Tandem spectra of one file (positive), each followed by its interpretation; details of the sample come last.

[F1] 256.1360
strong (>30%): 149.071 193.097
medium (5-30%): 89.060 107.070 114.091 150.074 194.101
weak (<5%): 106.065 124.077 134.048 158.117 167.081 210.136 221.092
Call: By mass alone: 89.060 C4H9O2+. No confident formula. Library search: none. RT 0.6 min.

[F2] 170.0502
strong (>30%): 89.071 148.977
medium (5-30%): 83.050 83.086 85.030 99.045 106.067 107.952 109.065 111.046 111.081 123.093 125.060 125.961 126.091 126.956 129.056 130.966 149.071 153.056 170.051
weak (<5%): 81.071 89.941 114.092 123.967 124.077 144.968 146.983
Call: No confident formula. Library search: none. RT 0.9 min.

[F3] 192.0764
strong (>30%): 149.071 [C8H9N2O+ loss of HNCO] 175.086 177.066
medium (5-30%): 106.065 [C7H8N+ loss of C2H2N2O2] 107.074 107.961 114.093 121.076 [C7H9N2+ loss of C2HNO2] 124.077 [C7H10NO+ loss of C2N2O] 134.049 135.044 [C8H7O2+ loss of CH3N3] 139.984 141.971 142.980 147.055 [C8H7N2O+ loss of CH3NO] 147.092 148.097 149.109 167.980 170.973 175.050 [C9H7N2O2+ loss of NH3] 188.924 192.077 [precursor]
weak (<5%): 87.045 133.066 135.055 168.979 169.975
Call: C9H10N3O2+; most likely C9H9N3O2 as [M+H]+. No structure assigned. Estimated probability 0.86. RT 0.9 min.

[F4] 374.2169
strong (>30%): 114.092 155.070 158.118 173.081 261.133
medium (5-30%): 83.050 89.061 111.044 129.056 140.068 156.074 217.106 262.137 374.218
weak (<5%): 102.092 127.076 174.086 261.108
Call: Ranked ion formulas (unconfirmed): C18H32NO7+ 0.18; C16H33NNaO7+ 0.10. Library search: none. RT 1.6 min.

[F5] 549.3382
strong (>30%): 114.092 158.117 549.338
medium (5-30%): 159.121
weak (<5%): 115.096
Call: Ranked ion formulas (unconfirmed): C30H49N2O5S+ 0.33. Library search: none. RT 1.7 min.

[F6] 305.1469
strong (>30%): 158.117 [C8H16NO2+ loss of C6H6NNaO2] 305.147 [precursor]
medium (5-30%): 114.092 [C6H12NO+ loss of C8H10NNaO3] 174.112 [C8H16NO3+ loss of C6H6NNaO] 202.143 219.076 289.211
weak (<5%): 100.077 [C5H10NO+] 111.045 112.077 130.088 [C6H12NO2+ loss of C8H10NNaO2] 145.074 [C7H10N2Na+ loss of C7H12O4] 147.056 155.072 157.085 173.082 193.099 203.149 218.145 237.089 253.883 263.109
Call: C14H22N2NaO4+; most likely C14H22N2O4 as [M+Na]+. No structure assigned. This ion alone may not settle the call. Estimated probability 0.72. RT 1.7 min.

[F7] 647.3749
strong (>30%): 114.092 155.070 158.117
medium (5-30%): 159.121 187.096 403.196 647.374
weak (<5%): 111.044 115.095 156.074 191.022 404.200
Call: Ranked ion formulas (unconfirmed): C35H55N2O7S+ 0.11. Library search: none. RT 2.8 min.

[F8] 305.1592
strong (>30%): 155.070 173.081
medium (5-30%): 83.050 [C5H7O+] 89.060 [C4H9O2+] 111.044 [C6H7O2+ loss of C8H18O5] 127.075 [C7H11O2+ loss of C7H14O5] 129.055 [C6H9O3+ loss of C8H16O4] 156.073 158.117 217.107 261.133 305.159 [precursor]
weak (<5%): 101.060 [C5H9O2+] 113.060 114.092 137.060 149.071 174.084 199.096 208.102 218.110
Call: C14H25O7+; most likely C14H24O7 as [M+H]+. No structure assigned. Estimated probability 0.87. RT 3.0 min.
Structure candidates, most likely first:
1,4,7,10,13-pentaoxacyclononadecane-14,19-dione, O=C1CCCCC(=O)OCCOCCOCCOCCO1 as [M+H]+ 0.37
bis[2-(2-hydroxyethoxy)ethyl] hexanedioate, O=C(CCCCC(=O)OCCOCCO)OCCOCCO as [M+H-H2O]+ 0.08
not listed 0.55

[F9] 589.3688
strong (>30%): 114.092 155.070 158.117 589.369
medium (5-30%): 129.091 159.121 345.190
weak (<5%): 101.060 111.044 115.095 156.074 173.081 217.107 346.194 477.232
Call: Ranked ion formulas (unconfirmed): C33H53N2O5S+ 0.24. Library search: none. RT 3.0 min.

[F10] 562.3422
strong (>30%): 103.076 [C5H11O2+] 147.101 [C7H15O3+]
medium (5-30%): 89.060 [C4H9O2+] 107.072 114.092 117.055 [C5H9O3+] 133.086 [C6H13O3+] 149.071 158.120 177.112 [C8H17O4+] 193.097 205.107 562.341 [precursor]
weak (<5%): 87.045 [C4H7O2+] 104.080 117.093 123.093 130.160 148.107 155.072 193.063 207.115 219.079 233.095 237.090 255.137 339.159
Call: C24H52NO13+; most likely C24H48O13 as [M+NH4]+. No structure assigned. Estimated probability 0.90. RT 3.1 min.
Structure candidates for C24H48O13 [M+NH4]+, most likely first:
COCCOCCOCCOCCOCCOCCOCCOCCOCCOCCOCCC(=O)O 0.16
COCCOCCOCCOCCOCCOCCOCCOCCOCCOCCOCC(=O)OC 0.15
COCCOCCOCCOCCOCCOCCOCCOCCOCCOCCOCCOC=O (in silico) 0.13
not listed 0.56

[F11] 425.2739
strong (>30%): 87.045 [C4H7O2+] 103.076 [C5H11O2+]
medium (5-30%): 85.065 [C5H9O+] 88.076 89.060 [C4H9O2+] 104.079 111.046 [C6H7O2+] 114.092 117.091 [C6H13O2+] 123.092 129.091 [C7H13O2+] 133.086 [C6H13O3+] 147.101 [C7H15O3+] 149.071 155.070 158.117 173.081 217.107 [C10H17O5+] 272.092 280.129 395.219
weak (<5%): 100.077 127.077 173.120 207.116 266.150 287.177 419.283
Call: C20H41O9+; most likely C20H40O9 as [M+H]+. No structure assigned. Estimated probability 0.88. RT 3.4 min.
Structure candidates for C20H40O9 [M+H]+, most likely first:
C=CCOCCOCCOCCOCCOCCOCCOCCOCCOC 0.47
C=C(C)OCCOCCOCCOCCOCCOCCOCCOCCOC (in silico) 0.03
not listed 0.50

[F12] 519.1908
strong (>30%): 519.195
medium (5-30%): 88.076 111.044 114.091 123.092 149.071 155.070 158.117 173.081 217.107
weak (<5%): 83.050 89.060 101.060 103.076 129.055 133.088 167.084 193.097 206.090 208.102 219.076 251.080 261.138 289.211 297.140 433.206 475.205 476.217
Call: By mass alone: 123.092 C7H11N2+, 101.060 C5H9O2+, 89.060 C4H9O2+, 88.076 C4H10NO+, 83.050 C5H7O+. No confident formula. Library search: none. RT 4.4 min.

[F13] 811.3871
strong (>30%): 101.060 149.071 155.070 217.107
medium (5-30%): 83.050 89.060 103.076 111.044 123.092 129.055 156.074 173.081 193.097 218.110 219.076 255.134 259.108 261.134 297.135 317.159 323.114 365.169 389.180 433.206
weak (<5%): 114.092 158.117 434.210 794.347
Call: By mass alone: 123.092 C7H11N2+, 103.076 C5H11O2+, 89.060 C4H9O2+, 83.050 C5H7O+. No confident formula. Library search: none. RT 5.1 min.

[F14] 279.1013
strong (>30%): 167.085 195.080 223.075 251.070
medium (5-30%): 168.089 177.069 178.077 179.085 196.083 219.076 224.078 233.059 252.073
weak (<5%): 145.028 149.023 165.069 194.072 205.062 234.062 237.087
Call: Best ion formula, uncertain: C18H15O3+. A better scan would help confirm this. RT 6.1 min.

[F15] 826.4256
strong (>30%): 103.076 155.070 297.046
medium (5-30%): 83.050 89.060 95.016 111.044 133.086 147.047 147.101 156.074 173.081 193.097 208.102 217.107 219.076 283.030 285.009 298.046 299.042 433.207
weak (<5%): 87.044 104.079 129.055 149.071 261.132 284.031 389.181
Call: By mass alone: 89.060 C4H9O2+, 83.050 C5H7O+. No confident formula. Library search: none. RT 7.3 min.

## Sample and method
Organism: Homo sapiens
Mass spectrometer: Q Exactive
Study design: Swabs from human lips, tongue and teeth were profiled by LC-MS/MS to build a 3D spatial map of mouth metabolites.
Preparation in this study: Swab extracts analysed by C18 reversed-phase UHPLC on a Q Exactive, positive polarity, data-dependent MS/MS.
Method: C18 RP-UHPLC, Q Exactive, positive mode
Material: mouth swab
Project: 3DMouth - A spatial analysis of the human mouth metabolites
